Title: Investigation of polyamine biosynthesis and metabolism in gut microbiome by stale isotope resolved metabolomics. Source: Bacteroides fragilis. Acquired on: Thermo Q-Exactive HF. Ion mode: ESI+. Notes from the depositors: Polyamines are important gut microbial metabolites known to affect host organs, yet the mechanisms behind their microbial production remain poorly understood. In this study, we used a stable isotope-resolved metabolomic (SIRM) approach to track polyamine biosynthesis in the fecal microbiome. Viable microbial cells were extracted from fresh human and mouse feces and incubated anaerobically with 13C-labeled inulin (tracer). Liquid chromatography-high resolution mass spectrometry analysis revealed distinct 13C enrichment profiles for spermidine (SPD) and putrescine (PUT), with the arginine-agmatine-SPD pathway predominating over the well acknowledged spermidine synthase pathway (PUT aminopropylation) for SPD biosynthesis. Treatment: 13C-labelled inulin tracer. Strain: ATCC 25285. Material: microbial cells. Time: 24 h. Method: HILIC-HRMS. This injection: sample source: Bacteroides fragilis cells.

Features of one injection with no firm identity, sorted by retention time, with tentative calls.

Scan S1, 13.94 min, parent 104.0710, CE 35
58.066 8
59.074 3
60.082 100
Precursor loses CO2 to 60.082. Likely formula C4H9NO2 ([M+H]+, ion C4H10NO2+). The spectrum may be mixed.

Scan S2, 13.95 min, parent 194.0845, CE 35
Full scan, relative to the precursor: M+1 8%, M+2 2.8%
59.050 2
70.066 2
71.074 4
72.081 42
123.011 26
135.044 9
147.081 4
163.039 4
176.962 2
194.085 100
Tentatively 3-[2-hydroxypropyl(methyl)amino]propane-1-sulfonic acid, CC(O)CN(C)CCCS(=O)(=O)O or a related isomer (C7H17NO4S, [M+H-H2O]+).
Chance of each structure for C7H17NO4S [M+H-H2O]+: 3-[2-hydroxypropyl(methyl)amino]propane-1-sulfonic acid, CC(O)CN(C)CCCS(=O)(=O)O, p=27%; C[N+](C)(CCO)CCCS(=O)(=O)[O-], p=3%; none of these, p=70%

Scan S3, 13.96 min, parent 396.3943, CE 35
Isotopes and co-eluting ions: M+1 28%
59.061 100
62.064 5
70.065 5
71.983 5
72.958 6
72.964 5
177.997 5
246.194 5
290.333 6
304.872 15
Tentative composition C24H50N3O+. Another ion of the same compound would help confirm this.

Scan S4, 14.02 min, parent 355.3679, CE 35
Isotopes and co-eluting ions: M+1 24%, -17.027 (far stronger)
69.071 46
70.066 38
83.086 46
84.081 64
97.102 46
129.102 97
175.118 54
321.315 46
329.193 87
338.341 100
Precursor loses NH3 to 338.341. Assigned ions: 338.341 C22H44NO+, 129.102 C6H13N2O+, 84.081 C5H10N+. Likely formula C22H43NO ([M+NH4]+, ion C22H47N2O+).

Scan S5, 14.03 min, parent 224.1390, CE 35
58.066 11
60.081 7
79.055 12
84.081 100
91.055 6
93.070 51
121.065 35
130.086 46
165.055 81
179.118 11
Tentative composition C11H18N3O2+. Another ion of the same compound would help confirm this. The spectrum may be mixed.

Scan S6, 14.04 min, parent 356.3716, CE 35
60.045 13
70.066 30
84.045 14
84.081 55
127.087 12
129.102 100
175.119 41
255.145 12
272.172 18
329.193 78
A weak lead: FA 22:1 amide, C22H43NO, [M+NH4]+. What was isolated is the M+1 isotope of that ion. The spectrum may be mixed.

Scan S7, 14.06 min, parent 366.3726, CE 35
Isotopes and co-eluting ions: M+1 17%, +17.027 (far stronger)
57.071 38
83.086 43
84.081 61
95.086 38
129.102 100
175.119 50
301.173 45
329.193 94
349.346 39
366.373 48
Precursor loses NH3 to 349.346. Assigned ions: 349.346 C24H45O+, 84.081 C5H10N+, 83.086 C6H11+, 57.071 C4H9+. Tentative composition C24H48NO+.

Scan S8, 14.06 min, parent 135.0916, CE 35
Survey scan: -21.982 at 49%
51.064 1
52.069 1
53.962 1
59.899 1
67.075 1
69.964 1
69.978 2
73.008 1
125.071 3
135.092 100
Tentative composition C8H11N2+. Another ion of the same compound would help confirm this.

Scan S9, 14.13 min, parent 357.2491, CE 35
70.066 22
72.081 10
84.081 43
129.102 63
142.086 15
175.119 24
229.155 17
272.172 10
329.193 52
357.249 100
Likely formula C17H32N4O4 ([M+H]+, ion C17H33N4O4+). This spectrum alone may not be enough to confirm it. The spectrum may be mixed.

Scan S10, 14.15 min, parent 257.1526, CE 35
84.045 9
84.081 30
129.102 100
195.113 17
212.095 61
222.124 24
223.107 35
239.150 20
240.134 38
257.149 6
Precursor loses C2H7N to 212.095. Fragments with one fitting formula: 84.081 C5H10N+. The spectrum may be mixed.

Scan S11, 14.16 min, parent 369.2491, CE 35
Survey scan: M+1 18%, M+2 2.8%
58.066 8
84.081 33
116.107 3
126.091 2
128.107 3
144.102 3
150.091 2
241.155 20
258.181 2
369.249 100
Tentative composition C18H33N4O4+.

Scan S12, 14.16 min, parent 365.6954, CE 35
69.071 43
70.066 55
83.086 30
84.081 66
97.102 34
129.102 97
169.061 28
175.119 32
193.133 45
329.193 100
Fragments with one fitting formula: 129.102 C6H13N2O+, 84.081 C5H10N+, 70.066 C4H8N+. The spectrum may be mixed.

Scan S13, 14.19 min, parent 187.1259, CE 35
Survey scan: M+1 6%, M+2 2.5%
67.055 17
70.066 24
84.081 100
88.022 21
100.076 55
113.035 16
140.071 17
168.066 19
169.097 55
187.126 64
Tentative composition C9H19N2S+. This scan alone may not settle the call.

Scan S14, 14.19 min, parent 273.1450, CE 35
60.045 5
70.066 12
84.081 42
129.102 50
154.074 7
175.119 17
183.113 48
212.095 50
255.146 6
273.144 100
Fragments with one fitting formula: 129.102 C6H13N2O+, 84.081 C5H10N+, 70.066 C4H8N+. The spectrum may be mixed.

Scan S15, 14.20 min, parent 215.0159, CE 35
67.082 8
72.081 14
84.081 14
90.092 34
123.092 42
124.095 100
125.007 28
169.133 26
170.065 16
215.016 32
Unknown.

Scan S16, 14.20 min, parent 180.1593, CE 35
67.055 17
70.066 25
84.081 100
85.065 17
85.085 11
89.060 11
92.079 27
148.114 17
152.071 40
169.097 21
Fragment formulas: 89.060 C4H9O2+, 85.065 C5H9O+, 67.055 C5H7+. Tentative composition C8H22NO3+. The spectrum may be mixed.

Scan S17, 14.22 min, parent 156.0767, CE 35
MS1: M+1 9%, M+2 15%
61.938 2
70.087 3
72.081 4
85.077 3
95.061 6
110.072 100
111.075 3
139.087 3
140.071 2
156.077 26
Precursor loses CH2O2 to 110.072. Main product ions: 110.072 C5H8N3+, 95.061 C5H7N2+, 72.081 C4H10N+. Likely histidine, NC(Cc1c[nH]cn1)C(=O)O (C6H9N3O2, [M+H]+).
Chance of each structure for C6H9N3O2 [M+H]+: histidine, NC(Cc1c[nH]cn1)C(=O)O, p=88%; none of these, p=12%

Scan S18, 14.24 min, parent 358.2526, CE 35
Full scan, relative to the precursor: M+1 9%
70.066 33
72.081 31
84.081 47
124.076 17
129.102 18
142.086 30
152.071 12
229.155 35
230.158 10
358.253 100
Fragments with one fitting formula: 84.081 C5H10N+, 72.081 C4H10N+, 70.066 C4H8N+.

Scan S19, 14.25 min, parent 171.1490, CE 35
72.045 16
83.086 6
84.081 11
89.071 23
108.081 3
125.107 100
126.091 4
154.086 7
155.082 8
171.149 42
Precursor loses C2H6O to 125.107. Likely formula C9H18N2O ([M+H]+, ion C9H19N2O+). The spectrum may be mixed.

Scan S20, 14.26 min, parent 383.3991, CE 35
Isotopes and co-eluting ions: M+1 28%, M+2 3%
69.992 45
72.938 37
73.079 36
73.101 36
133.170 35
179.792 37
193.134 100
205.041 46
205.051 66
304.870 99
Tentative composition C24H51N2O+. Another ion of the same compound would help confirm this. Much of the strong signal is not assigned to this ion.

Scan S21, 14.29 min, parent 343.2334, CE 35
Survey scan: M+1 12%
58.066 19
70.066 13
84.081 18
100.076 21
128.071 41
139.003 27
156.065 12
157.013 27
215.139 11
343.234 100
Fragments with one fitting formula: 128.071 C6H10NO2+, 100.076 C5H10NO+, 84.081 C5H10N+.

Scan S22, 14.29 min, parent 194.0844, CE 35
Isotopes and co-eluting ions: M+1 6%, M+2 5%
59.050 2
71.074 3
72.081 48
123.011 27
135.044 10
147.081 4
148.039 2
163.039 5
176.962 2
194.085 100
Tentatively 3-[2-hydroxypropyl(methyl)amino]propane-1-sulfonic acid, CC(O)CN(C)CCCS(=O)(=O)O or a related isomer (C7H17NO4S, [M+H-H2O]+).
Chance of each structure for C7H17NO4S [M+H-H2O]+: 3-[2-hydroxypropyl(methyl)amino]propane-1-sulfonic acid, CC(O)CN(C)CCCS(=O)(=O)O, p=27%; C[N+](C)(CCO)CCCS(=O)(=O)[O-], p=3%; none of these, p=70%

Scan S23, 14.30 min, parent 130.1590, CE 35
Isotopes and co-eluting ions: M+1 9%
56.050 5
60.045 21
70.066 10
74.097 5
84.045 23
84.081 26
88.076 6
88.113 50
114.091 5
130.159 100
Precursor loses C3H6 to 88.113, C4H8 to 74.097. The ion is C8H20N+.

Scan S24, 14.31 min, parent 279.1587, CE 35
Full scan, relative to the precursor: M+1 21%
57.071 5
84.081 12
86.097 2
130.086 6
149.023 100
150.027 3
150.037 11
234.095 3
Fragments with one fitting formula: 149.023 C8H5O3+, 130.086 C6H12NO2+, 84.081 C5H10N+.

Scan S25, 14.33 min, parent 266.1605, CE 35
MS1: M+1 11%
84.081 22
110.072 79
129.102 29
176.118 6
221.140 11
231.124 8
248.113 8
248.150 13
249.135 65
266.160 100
Precursor loses NH3 to 249.135, H2O to 248.150, CH3NO to 221.140. Fragments with one fitting formula: 129.102 C6H13N2O+, 110.072 C5H8N3+, 84.081 C5H10N+. Tentative formulas, best first: C12H20N5O2+ (78% of fragment height). If right, neutral C12H19N5O2, [M+H]+.

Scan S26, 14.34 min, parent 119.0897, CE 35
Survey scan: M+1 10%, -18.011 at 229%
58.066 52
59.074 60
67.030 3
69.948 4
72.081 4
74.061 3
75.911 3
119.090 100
No annotation.

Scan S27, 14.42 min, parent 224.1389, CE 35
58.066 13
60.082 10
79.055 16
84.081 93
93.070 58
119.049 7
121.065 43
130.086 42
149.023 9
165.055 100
Fragments with one fitting formula: 121.065 C8H9O+, 93.070 C7H9+, 84.081 C5H10N+. The spectrum may be mixed.

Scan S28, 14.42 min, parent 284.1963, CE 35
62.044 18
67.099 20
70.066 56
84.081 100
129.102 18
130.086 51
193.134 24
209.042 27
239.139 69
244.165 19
Precursor loses C2H7N to 239.139, C3H9NO2 to 193.134. Fragments with one fitting formula: 130.086 C6H12NO2+, 84.081 C5H10N+, 70.066 C4H8N+. Tentative formulas, best first: C14H26N3O3+ (57% of fragment height). If right, neutral C14H25N3O3, [M+H]+.

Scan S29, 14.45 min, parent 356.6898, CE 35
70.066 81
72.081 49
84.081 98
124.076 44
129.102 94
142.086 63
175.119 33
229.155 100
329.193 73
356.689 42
Fragments with one fitting formula: 129.102 C6H13N2O+, 84.081 C5H10N+, 70.066 C4H8N+. The spectrum may be mixed.

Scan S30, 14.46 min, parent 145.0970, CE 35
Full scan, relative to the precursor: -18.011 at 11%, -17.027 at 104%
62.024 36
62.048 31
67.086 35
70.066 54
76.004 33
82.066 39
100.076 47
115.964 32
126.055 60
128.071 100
Precursor loses NH3 to 128.071, CH3NO to 100.076, C2H5NO2 to 70.066. Likely formula C6H12N2O2 ([M+H]+, ion C6H13N2O2+).

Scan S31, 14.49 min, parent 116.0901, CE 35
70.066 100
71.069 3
Likely formula C5H10N2O ([M+H]+, ion C5H11N2O+). What was isolated is the M+1 isotope of that ion. The spectrum may be mixed.

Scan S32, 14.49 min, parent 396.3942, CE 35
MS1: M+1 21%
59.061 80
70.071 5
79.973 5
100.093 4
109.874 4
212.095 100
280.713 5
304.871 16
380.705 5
The ion is C24H50N3O+. Another ion of the same compound would help confirm this.

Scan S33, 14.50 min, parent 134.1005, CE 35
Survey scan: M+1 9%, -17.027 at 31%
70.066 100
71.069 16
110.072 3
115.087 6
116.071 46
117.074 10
Likely Ornithine, NCCCC(N)C(=O)O (C5H12N2O2, [M+H]+). What was isolated is the M+1 isotope of that ion.

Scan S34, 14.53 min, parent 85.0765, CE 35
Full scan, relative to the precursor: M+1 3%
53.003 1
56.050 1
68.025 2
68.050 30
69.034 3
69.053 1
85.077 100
Precursor loses NH3 to 68.050. Likely formula C4H8N2 ([M+H]+, ion C4H9N2+).
